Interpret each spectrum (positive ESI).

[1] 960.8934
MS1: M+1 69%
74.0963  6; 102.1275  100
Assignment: Best ion formula, uncertain: C61H118NO6+. Retention time: 1567 s. Collision energy 30.

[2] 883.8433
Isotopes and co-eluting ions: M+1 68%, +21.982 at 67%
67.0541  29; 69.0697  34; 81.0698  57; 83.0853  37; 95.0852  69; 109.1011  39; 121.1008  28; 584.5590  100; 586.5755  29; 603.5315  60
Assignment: Fragments with one fitting formula: 121.1008 C9H13+, 109.1011 C8H13+, 95.0852 C7H11+, 83.0853 C6H11+, 81.0698 C6H9+, 69.0697 C5H9+, 67.0541 C5H7+. Retention time: 1571 s. Collision energy 30.

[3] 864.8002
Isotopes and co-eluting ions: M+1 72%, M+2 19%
81.0695  23 C6H9+; 83.0851  17 C6H11+; 88.1120  26; 92.0070  24; 92.0114  16; 95.0853  47 C7H11+; 109.1010  19 C8H13+; 265.2524  22 C18H33O+; 565.5923  35 C38H77O2+; 584.5592  100 C36H74NO4+
Assignment: Best ion formula, uncertain: C54H106NO6+. Retention time: 1573 s. Collision energy 30.

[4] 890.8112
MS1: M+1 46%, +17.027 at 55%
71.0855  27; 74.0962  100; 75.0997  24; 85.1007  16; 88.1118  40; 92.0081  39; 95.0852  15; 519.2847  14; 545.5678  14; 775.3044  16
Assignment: Fragments with one fitting formula: 95.0852 C7H11+, 88.1118 C5H14N+, 85.1007 C6H13+, 74.0962 C4H12N+, 71.0855 C5H11+. Retention time: 1570 s. Collision energy 30.

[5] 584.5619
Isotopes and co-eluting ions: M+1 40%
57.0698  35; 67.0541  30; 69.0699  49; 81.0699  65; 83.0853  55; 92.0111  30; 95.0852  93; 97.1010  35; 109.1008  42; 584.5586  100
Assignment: Candidate ion formulas, none certain: C36H74NO4+, score 0.56. Assuming C36H74NO4+: main product ions: 109.1008 C8H13+, 97.1010 C7H13+, 95.0852 C7H11+, 83.0853 C6H11+, 81.0699 C6H9+, 69.0699 C5H9+, 67.0541 C5H7+, 57.0698 C4H9+. Retention time: 1567 s. Collision energy 30.

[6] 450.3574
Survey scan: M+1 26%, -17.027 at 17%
60.0809  100 C3H10N+; 149.0230  5 C8H5O3+; 173.0804  6 C8H13O4+
Assignment: Composition C27H48NO4+; not identified further. This scan alone may not settle the call. Retention time: 1570 s. Collision energy 30.

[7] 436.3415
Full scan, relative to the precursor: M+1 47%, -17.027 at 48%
57.0700  9 C4H9+; 71.0854  16 C5H11+; 149.0229  100 C8H5O3+; 167.0337  18 C8H7O4+
Assignment: Ion C26H46NO4+, likely [M+NH4]+ of C26H42O4; structure open. Class: Benzene and substituted derivatives. Retention time: 1571 s. Collision energy 30.
Candidates for C26H42O4 [M+NH4]+, with the chance of each: 0.11 Dinonyl phthalate, CCCCCCCCCOC(=O)c1ccccc1C(=O)OCCCCCCCCC; 0.05 Octyl decyl phthalate, CCCCCCCCCCOC(=O)c1ccccc1C(=O)OCCCCCCCC; 0.04 1-O-heptyl 2-O-undecyl benzene-1,2-dicarboxylate, CCCCCCCCCCCOC(=O)c1ccccc1C(=O)OCCCCCCC; 0.03 bis(2-ethylheptyl) benzene-1,2-dicarboxylate, CCCCCC(CC)COC(=O)c1ccccc1C(=O)OCC(CC)CCCCC; 0.77 none of these

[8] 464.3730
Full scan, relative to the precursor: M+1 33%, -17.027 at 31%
74.0963  100 C4H12N+
Assignment: Best ion formula, uncertain: C28H50NO4+. Class: Steroids and steroid derivatives. Retention time: 1571 s. Collision energy 30.

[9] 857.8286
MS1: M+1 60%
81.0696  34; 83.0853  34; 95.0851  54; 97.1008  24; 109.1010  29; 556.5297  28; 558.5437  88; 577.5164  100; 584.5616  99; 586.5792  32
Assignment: Fragments with one fitting formula: 109.1010 C8H13+, 97.1008 C7H13+, 95.0851 C7H11+, 83.0853 C6H11+, 81.0696 C6H9+. Retention time: 1568 s. Collision energy 30.

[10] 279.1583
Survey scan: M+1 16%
57.0699  5 C4H9+; 71.0855  6 C5H11+; 149.0230  100 C8H5O3+
Assignment: [M+H]+ of C16H22O4; best candidate, uncertain: MEHP, CCCCC(CC)COC(=O)c1ccccc1C(=O)O. Class: Benzene and substituted derivatives. Retention time: 1569 s. Collision energy 30.
Candidates for C16H22O4 [M+H]+, with the chance of each: 0.66 MEHP, CCCCC(CC)COC(=O)c1ccccc1C(=O)O; 0.04 Octyl hydrogen phthalate, CCCCCCCCOC(=O)c1ccccc1C(=O)O; 0.30 none of these

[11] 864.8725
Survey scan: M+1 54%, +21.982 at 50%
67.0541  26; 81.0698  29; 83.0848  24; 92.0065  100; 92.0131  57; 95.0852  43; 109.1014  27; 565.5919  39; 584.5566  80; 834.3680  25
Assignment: Fragments with one fitting formula: 109.1014 C8H13+, 95.0852 C7H11+, 83.0848 C6H11+, 81.0698 C6H9+, 67.0541 C5H7+. Retention time: 1571 s. Collision energy 30.

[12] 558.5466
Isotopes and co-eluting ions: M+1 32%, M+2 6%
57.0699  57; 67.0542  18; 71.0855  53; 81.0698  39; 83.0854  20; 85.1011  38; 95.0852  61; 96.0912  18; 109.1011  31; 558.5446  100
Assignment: Fragments with one fitting formula: 109.1011 C8H13+, 95.0852 C7H11+, 85.1011 C6H13+, 83.0854 C6H11+, 81.0698 C6H9+, 71.0855 C5H11+, 67.0542 C5H7+, 57.0699 C4H9+. Candidate ion formulas, none certain: C34H72NO4+, score 0.33. Retention time: 1572 s. Collision energy 30.

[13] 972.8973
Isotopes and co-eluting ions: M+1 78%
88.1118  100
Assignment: Best ion formula, uncertain: C62H118NO6+. This scan alone may not settle the call. Retention time: 1572 s. Collision energy 30.

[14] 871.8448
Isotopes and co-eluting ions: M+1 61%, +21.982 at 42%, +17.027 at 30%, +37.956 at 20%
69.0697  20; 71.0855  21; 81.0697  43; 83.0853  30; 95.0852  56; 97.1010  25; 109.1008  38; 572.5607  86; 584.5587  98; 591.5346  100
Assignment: Fragments with one fitting formula: 109.1008 C8H13+, 97.1010 C7H13+, 95.0852 C7H11+, 83.0853 C6H11+, 81.0697 C6H9+, 71.0855 C5H11+, 69.0697 C5H9+. Retention time: 1572 s. Collision energy 30.

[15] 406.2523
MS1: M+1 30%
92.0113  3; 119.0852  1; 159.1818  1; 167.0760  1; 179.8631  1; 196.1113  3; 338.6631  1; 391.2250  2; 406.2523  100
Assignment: Best ion formula, uncertain: C30H32N+. This scan alone may not settle the call. Retention time: 1567 s. Collision energy 30.

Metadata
Source: Mus musculus
Instrument: Thermo Q Exactive Orbitrap
Treatment: iso-FA 16:0[D7] tracer
Genotype: Bckdha knockout
Time: 96 h
Strain: 3T3-L1
Dose: 100 uM
Cobalamin: 500 nM
Material: differentiated adipocytes (cultured cells)
Data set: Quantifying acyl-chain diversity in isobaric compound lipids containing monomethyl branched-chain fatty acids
